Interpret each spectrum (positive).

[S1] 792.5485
55.054 84 C4H7+
60.080 62 C3H10N+
67.054 88 C5H7+
71.073 93
81.069 123 C6H9+
86.096 594 C5H12N+
87.099 59
95.085 106 C7H11+
109.100 87 C8H13+
124.999 134
146.981 999 C2H5NaO4P+
184.072 991
185.076 323
186.077 320
187.080 88
587.499 72 C38H67O4+
609.483 315 C40H65O4+
733.476 99
Ion formula probably C43H80NNaO8P+. (p = 0.58). Eluted at 1034 s.

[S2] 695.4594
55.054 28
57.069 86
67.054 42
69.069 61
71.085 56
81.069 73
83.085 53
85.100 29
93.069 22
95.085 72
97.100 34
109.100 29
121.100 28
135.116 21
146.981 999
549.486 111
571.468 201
Low-mass fragments fit 95.085 C7H11+, 83.085 C6H11+, 81.069 C6H9+, 71.085 C5H11+, 69.069 C5H9+, 57.069 C4H9+. Tentative formulas, best first: C37H69NaO8P+ (score 0.32, explains 93%). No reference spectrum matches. Eluted at 1034 s.

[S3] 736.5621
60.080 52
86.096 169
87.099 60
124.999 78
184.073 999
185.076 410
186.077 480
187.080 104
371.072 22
Low-mass fragments fit 86.096 C5H12N+, 60.080 C3H10N+. No confident formula. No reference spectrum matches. Eluted at 1035 s.

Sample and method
Organism: Homo sapiens
Acquired on: Orbitrap Fusion Lumos
Preparation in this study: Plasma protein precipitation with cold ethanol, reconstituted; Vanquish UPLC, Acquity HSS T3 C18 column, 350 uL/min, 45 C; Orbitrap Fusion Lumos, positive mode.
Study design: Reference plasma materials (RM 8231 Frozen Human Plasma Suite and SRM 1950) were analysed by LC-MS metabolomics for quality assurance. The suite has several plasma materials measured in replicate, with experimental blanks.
Material: plasma (NIST SRM 1950)
Extract: cold ethanol protein precipitation
Method: C18 HSS T3, positive mode
Dataset: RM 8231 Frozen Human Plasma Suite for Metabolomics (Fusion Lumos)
